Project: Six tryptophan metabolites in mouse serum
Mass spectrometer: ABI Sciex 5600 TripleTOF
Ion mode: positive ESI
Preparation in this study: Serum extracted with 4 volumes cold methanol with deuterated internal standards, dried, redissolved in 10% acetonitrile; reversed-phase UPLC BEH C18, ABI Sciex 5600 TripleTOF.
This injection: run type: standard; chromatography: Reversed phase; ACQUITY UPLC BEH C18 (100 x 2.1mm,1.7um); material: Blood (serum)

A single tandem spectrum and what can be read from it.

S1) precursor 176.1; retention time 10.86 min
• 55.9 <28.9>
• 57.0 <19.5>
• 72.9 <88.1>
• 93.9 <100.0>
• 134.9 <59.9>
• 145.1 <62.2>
Reads as inorganic or metal-containing ion. A better scan would help confirm this. Confidence 0.77.
